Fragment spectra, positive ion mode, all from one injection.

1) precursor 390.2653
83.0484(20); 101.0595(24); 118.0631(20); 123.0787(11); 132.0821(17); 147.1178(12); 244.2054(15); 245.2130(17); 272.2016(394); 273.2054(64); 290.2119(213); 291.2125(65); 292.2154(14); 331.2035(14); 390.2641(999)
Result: Ion C23H36NO4+, likely [M+H]+ of C23H35NO4; structure open. Estimated probability 0.80. tR 266 s.
Annotated peaks: 390.2641 = C23H36NO4+ precursor | 290.2119 = C18H28NO2+ | 272.2016 = C18H26NO+ | 101.0595 = C5H9O2+ | 83.0484 = C5H7O+

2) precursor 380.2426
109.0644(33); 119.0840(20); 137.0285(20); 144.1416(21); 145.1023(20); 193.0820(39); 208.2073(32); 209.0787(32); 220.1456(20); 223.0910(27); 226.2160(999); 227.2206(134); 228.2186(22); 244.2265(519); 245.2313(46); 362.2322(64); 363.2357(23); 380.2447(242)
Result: Ion C21H34NO5+, likely [M+H]+ of C21H33NO5; structure open. Estimated probability 0.72. tR 267 s.
Annotated peaks: 380.2447 = C21H34NO5+ precursor | 362.2322 = C21H32NO4+ | 244.2265 = C14H30NO2+ | 226.2160 = C14H28NO+

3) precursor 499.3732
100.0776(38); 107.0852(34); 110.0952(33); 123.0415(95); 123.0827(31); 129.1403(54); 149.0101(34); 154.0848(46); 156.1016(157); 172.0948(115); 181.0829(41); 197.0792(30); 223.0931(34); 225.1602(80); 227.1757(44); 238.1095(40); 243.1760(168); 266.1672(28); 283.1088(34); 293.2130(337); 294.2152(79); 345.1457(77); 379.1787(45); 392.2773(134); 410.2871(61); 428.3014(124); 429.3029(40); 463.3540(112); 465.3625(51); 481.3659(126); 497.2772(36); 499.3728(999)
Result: Ion formula C27H51N2O6+; adduct and structure open. This scan alone may not settle the call. tR 268 s.

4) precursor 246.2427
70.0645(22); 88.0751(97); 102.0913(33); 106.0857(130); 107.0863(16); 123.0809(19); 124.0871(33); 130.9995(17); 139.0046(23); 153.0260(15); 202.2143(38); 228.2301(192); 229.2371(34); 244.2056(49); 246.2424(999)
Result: Ion formula C14H32NO2+; adduct and structure open. This scan alone may not settle the call. tR 271 s.

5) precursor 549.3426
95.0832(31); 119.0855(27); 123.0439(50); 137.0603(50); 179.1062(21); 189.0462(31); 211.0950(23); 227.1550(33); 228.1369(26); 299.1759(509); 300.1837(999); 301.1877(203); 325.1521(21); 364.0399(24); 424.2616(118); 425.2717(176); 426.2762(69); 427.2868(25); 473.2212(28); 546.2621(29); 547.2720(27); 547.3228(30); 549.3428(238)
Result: Ranked ion formulas (unconfirmed): C32H45N4O4+ (score 0.09, explains 79%). tR 274 s.

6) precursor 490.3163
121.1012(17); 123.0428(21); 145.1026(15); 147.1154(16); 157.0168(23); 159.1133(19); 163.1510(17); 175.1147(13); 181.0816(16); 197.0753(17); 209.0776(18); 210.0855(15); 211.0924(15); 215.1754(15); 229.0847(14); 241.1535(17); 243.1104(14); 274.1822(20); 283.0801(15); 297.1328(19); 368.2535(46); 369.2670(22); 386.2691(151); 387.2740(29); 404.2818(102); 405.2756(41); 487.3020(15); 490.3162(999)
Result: Best ion formula, uncertain: C28H44NO6+. This scan alone may not settle the call. tR 281 s.

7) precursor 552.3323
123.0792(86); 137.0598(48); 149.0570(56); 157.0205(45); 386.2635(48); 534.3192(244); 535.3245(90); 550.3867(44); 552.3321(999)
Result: Best ion formula, uncertain: C33H46NO6+. This scan alone may not settle the call. tR 306 s.

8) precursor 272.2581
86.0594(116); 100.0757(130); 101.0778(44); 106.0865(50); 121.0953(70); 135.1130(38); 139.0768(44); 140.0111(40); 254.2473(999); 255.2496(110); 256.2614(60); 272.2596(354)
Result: Ion C16H34NO2+, likely [M+H]+ of C16H33NO2; structure open. Estimated probability 0.79. tR 318 s.
Annotated peaks: 272.2596 = C16H34NO2+ precursor | 254.2473 = C16H32NO+ | 106.0865 = C4H12NO2+ | 100.0757 = C5H10NO+ | 86.0594 = C4H8NO+
Possible structures for C16H33NO2 [M+H]+ (probability): CCCCCCCCCCCCN1CCOC(O)C1 (in silico): 0.11 | none of these: 0.89

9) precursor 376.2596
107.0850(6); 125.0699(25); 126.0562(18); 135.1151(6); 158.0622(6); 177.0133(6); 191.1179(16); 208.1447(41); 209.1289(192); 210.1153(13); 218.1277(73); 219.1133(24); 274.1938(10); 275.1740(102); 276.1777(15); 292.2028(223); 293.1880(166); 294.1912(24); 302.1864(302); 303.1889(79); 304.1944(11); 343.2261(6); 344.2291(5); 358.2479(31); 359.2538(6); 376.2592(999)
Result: [M+H]+ of C21H33N3O3, probably CC(C)(C)C(=O)Nc1cc(NC(=O)C(C)(C)C)cc(NC(=O)C(C)(C)C)c1. Likely class: Benzene and substituted derivatives. Estimated probability 0.71. tR 327 s.
Annotated peaks: 376.2592 = C21H34N3O3+ precursor | 358.2479 = C21H32N3O2+ | 302.1864 = C17H24N3O2+ | 293.1880 = C19H23N3+• | 275.1740 = C16H23N2O2+ | 219.1133 = C12H15N2O2+ | 218.1277 = C12H16N3O+ | 209.1289 = C11H17N2O2+ | 208.1447 = C11H18N3O+ | 191.1179 = C11H15N2O+ | 125.0699 = C6H9N2O+
Possible structures for C21H33N3O3 [M+H]+ (probability): CC(C)(C)C(=O)Nc1cc(NC(=O)C(C)(C)C)cc(NC(=O)C(C)(C)C)c1: 0.71 | none of these: 0.29

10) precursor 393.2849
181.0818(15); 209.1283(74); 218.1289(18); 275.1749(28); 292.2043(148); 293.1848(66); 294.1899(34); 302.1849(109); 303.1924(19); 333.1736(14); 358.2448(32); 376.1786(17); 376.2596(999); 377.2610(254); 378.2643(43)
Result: Tentatively CC(C)(C)C(=O)Nc1cc(NC(=O)C(C)(C)C)cc(NC(=O)C(C)(C)C)c1 (C21H33N3O3, [M+NH4]+). Estimated probability 0.67. tR 327 s.
Annotated peaks: 376.2596 = C21H34N3O3+ | 293.1848 = C16H25N2O3+ | 292.2043 = C18H28O3+• | 209.1283 = C11H17N2O2+
Possible structures for C21H33N3O3 [M+NH4]+ (probability): CC(C)(C)C(=O)Nc1cc(NC(=O)C(C)(C)C)cc(NC(=O)C(C)(C)C)c1: 0.67 | N-[3,5-bis(2-methylbutanoylamino)phenyl]-2-methylbutanamide, CCC(C)C(=O)Nc1cc(NC(=O)C(C)CC)cc(NC(=O)C(C)CC)c1: 0.05 | none of these: 0.28

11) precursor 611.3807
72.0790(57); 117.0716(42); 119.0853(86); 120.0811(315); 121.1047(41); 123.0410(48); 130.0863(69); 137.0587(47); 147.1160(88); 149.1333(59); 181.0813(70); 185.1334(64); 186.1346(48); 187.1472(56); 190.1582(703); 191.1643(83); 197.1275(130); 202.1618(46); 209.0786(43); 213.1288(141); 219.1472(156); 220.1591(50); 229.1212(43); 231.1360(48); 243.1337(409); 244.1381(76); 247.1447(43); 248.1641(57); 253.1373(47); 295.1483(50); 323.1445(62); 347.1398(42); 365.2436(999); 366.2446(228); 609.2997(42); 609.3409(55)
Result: Low-mass fragments fit 147.1160 C11H15+, 130.0863 C6H12NO2+, 120.0811 C8H10N+, 119.0853 C9H11+. tR 333 s.

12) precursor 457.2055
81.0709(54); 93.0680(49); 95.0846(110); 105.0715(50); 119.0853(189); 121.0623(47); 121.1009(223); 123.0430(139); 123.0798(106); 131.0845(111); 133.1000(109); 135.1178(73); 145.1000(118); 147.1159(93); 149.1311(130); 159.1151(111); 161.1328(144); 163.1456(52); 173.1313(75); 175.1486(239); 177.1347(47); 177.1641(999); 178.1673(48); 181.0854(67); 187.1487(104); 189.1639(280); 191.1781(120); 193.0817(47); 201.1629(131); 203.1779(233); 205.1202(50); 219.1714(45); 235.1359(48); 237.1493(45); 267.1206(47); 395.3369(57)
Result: Precursor loses C12H20O10 to 133.1000. Low-mass fragments fit 161.1328 C12H17+, 147.1159 C11H15+, 121.1009 C9H13+, 119.0853 C9H11+, 95.0846 C7H11+. tR 334 s.

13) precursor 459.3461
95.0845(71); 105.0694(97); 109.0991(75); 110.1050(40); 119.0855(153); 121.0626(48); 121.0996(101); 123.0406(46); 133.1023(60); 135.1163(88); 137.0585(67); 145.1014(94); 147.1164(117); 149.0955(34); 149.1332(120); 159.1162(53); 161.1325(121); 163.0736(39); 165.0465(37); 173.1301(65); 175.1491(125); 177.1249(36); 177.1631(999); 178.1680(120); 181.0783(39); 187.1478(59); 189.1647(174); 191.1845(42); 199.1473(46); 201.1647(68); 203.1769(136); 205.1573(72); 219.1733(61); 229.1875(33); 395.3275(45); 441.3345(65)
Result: Ion C29H47O4+, likely [M+H]+ of C29H46O4; structure open. This scan alone may not settle the call. Estimated probability 0.90. tR 335 s.
Annotated peaks: 441.3345 = C29H45O3+ | 219.1733 = C15H23O+ | 199.1473 = C15H19+ | 187.1478 = C14H19+ | 177.1631 = C13H21+ | 161.1325 = C12H17+ | 159.1162 = C12H15+ | 149.1332 = C11H17+ | 147.1164 = C11H15+ | 145.1014 = C11H13+ | 135.1163 = C10H15+ | 119.0855 = C9H11+ | 105.0694 = C8H9+ | 95.0845 = C7H11+

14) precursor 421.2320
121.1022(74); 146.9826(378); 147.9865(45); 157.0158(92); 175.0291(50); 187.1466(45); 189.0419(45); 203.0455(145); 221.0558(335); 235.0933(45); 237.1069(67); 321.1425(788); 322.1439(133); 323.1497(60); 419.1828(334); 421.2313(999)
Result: [M+Na]+ of C18H39O7P, probably Tri(butoxyethyl)phosphate, CCCCOCCOP(=O)(OCCOCCCC)OCCOCCCC. Likely class: Organic phosphoric acids and derivatives. This scan alone may not settle the call. Estimated probability 0.79. tR 395 s.
Annotated peaks: 421.2313 = C18H39NaO7P+ precursor | 321.1425 = C12H27NaO6P+ | 146.9826 = C2H5NaO4P+
Possible structures for C18H39O7P [M+Na]+ (probability): Tri(butoxyethyl)phosphate, CCCCOCCOP(=O)(OCCOCCCC)OCCOCCCC: 0.79 | tris(6-hydroxyhexyl) phosphate, O=P(OCCCCCCO)(OCCCCCCO)OCCCCCCO: 0.03 | none of these: 0.18

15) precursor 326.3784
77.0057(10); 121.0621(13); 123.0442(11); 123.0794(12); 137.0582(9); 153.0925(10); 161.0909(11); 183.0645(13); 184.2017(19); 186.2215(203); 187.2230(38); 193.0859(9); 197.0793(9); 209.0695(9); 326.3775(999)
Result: Tentatively Didecyl-dimethylammonium, CCCCCCCCCC[N+](C)(C)CCCCCCCCCC or a related isomer (C22H48N, [M]+). This scan alone may not settle the call. Estimated probability 0.59. tR 437 s.
Annotated peaks: 326.3775 = C22H48N+ precursor | 186.2215 = C12H28N+
Possible structures for C22H48N [M]+ (probability): Didecyl-dimethylammonium, CCCCCCCCCC[N+](C)(C)CCCCCCCCCC: 0.59 | none of these: 0.41

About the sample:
Source: Ceratotherium simum simum
Acquired on: maXis
Study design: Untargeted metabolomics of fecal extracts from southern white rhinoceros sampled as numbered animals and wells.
Extract: methanol
Material: feces
Method: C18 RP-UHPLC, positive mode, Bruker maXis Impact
Study: SD Zoo - TheWilds - Maxis
